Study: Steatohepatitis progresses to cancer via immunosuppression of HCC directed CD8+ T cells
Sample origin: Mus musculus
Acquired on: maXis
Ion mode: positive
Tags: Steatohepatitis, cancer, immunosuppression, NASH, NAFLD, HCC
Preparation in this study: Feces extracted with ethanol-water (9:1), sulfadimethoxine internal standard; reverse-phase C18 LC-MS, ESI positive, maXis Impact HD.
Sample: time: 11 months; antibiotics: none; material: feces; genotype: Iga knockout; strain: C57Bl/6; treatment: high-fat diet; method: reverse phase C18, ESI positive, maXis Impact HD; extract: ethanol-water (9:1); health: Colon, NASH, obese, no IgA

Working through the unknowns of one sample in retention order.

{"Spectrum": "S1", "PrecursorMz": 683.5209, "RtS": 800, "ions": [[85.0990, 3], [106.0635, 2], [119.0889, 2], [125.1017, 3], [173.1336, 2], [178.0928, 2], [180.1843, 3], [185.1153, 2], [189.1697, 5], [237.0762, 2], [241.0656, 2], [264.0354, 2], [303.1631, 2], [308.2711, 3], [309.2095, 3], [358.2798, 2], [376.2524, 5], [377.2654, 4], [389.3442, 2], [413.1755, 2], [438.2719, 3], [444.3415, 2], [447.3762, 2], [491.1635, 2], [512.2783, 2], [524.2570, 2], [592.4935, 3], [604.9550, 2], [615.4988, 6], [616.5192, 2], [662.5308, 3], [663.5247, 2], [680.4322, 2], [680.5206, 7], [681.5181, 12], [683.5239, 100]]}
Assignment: Best ion formula, uncertain: C43H71O6+. A better scan would help confirm this.

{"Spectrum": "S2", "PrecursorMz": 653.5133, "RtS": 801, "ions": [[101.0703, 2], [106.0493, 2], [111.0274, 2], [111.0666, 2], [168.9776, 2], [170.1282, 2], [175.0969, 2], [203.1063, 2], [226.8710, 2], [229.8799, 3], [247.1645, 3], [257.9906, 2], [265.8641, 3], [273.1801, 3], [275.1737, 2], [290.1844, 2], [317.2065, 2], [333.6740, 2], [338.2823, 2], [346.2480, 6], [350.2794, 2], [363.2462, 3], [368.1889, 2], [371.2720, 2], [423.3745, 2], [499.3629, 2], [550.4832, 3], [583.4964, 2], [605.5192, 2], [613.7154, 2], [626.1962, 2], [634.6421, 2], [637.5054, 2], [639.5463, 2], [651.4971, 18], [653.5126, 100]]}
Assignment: By mass alone: 170.1282 C8H16N3O+, 111.0666 C4H7N4+, 106.0493 C3H8NO3+, 101.0703 C4H9N2O+.

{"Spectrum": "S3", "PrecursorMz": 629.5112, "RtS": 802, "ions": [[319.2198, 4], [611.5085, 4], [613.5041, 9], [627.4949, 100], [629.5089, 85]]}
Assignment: Best ion formula, uncertain: C38H70NaO5+. This ion alone may not settle the call.

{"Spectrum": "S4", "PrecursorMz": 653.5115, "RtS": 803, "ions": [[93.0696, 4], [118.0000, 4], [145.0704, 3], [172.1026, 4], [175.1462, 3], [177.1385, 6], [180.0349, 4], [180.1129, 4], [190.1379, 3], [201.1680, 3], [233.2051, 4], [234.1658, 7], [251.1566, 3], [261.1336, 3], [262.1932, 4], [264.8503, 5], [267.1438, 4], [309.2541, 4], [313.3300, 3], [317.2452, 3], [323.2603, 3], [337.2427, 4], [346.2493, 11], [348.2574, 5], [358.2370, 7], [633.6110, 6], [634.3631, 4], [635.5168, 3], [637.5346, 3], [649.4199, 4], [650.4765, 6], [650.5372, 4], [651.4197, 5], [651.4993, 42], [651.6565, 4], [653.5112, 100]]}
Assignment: By mass alone: 93.0696 C7H9+. Tentative formulas, best first: C34H73N2O7S+ 0.16.

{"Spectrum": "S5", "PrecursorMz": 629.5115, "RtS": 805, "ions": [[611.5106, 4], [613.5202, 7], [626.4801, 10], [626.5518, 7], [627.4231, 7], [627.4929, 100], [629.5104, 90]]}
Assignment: Best ion formula, uncertain: C40H69O5+. A better scan would help confirm this.

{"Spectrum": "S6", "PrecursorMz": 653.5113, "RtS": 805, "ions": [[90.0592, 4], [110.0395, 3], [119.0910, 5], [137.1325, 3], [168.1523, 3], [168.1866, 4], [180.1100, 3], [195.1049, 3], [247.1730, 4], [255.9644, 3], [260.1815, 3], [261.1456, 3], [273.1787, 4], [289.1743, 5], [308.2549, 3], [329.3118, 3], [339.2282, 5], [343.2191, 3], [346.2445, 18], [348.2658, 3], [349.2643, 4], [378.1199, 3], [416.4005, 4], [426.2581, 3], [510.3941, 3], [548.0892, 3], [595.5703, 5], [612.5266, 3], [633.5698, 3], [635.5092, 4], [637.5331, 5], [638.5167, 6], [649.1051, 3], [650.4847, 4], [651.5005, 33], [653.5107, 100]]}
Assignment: Best ion formula, uncertain: C40H70NaO5+. This ion alone may not settle the call.

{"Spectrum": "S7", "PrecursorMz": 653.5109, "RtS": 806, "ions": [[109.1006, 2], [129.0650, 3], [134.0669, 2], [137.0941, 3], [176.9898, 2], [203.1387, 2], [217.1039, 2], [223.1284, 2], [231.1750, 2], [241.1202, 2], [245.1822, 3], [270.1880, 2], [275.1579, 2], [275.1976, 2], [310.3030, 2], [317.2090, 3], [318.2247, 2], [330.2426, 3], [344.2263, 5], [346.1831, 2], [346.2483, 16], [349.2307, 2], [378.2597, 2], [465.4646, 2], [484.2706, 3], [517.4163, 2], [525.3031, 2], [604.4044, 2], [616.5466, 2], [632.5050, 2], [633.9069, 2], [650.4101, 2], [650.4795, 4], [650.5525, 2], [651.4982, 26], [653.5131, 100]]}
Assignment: Best ion formula, uncertain: C40H70NaO5+. This ion alone may not settle the call.

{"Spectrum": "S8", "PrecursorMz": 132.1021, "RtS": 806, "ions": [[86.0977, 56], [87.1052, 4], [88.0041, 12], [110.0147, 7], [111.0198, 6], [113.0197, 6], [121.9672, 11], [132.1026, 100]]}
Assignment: Ion formula C6H14NO2+; adduct and structure open. A better scan would help confirm this.

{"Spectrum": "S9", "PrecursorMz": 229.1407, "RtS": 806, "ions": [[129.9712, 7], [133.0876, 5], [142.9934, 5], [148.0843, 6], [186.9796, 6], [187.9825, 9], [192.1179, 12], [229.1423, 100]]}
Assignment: Best ion formula, uncertain: C10H22NaO4+.

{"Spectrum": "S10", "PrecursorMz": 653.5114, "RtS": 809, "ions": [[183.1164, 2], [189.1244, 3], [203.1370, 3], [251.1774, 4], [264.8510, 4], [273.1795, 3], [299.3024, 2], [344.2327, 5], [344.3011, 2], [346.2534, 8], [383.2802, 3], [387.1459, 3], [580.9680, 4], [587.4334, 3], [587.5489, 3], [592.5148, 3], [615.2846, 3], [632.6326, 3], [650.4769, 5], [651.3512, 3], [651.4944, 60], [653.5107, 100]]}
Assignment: Best ion formula, uncertain: C40H70NaO5+. This ion alone may not settle the call.

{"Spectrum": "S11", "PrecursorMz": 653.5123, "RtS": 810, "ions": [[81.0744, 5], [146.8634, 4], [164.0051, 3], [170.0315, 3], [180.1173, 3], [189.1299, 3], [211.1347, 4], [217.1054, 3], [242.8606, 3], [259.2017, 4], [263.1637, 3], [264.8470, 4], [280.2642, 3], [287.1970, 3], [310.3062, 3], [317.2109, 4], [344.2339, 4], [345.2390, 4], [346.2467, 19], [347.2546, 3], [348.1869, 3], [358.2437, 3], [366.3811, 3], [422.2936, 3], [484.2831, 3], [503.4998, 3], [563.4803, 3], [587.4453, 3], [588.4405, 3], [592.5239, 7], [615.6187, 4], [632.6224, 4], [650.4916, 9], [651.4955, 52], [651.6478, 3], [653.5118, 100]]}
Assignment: Best ion formula, uncertain: C40H70NaO5+. This ion alone may not settle the call.

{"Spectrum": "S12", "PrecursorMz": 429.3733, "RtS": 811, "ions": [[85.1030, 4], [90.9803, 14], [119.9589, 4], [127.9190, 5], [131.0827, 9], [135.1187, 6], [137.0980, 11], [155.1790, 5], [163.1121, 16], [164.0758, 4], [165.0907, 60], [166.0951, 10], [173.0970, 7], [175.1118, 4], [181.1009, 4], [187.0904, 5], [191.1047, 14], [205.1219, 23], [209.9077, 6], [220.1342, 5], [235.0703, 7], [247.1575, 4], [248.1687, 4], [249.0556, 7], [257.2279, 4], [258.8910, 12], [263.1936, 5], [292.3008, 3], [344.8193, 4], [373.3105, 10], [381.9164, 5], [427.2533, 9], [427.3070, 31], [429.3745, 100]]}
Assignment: Best ion formula, uncertain: C29H49O2+.

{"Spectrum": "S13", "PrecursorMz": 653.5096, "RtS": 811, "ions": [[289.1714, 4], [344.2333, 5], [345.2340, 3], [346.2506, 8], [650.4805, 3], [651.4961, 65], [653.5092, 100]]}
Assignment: Best ion formula, uncertain: C40H70NaO5+. This ion alone may not settle the call.

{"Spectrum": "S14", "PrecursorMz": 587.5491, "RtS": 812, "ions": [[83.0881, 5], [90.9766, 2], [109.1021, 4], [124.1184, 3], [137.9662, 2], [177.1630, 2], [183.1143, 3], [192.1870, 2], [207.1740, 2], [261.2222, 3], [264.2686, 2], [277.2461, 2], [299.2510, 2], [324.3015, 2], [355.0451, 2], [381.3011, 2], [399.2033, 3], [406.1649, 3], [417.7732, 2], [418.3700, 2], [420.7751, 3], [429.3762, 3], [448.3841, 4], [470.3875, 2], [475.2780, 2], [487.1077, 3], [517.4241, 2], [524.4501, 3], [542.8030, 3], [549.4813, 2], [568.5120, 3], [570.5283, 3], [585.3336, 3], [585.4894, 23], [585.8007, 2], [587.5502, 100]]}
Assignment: Best ion formula, uncertain: C36H72N2NaO2+. This ion alone may not settle the call.

{"Spectrum": "S15", "PrecursorMz": 429.3730, "RtS": 813, "ions": [[81.0748, 2], [90.9764, 4], [121.1020, 3, "C9H13+"], [123.0714, 3], [131.0868, 2], [135.1130, 3], [139.0713, 4], [145.0620, 3], [149.0987, 5], [162.0638, 3], [163.1124, 14, "C11H15O+"], [165.0910, 39, "C10H13O2+"], [166.0897, 2], [176.0867, 3], [177.0961, 2], [179.1060, 3, "C11H15O2+"], [186.1112, 2], [189.1273, 3, "C13H17O+"], [190.9063, 3], [191.1081, 5], [201.1051, 2], [205.0656, 3], [205.1207, 4], [219.1360, 3], [239.1802, 2], [241.2249, 3], [275.1993, 5], [289.2282, 4], [342.7664, 3], [360.2351, 3], [371.0723, 3], [373.2936, 2], [385.2719, 3], [414.3442, 3], [427.3053, 13], [429.3716, 100, "precursor"]]}
Assignment: Ion formula C29H49O2+; adduct and structure open. A better scan would help confirm this. Confidence 0.97.

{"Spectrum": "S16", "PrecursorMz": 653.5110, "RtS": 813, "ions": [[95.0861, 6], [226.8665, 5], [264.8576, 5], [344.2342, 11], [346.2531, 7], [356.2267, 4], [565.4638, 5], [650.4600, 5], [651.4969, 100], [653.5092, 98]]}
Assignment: Best ion formula, uncertain: C40H70NaO5+. This ion alone may not settle the call.
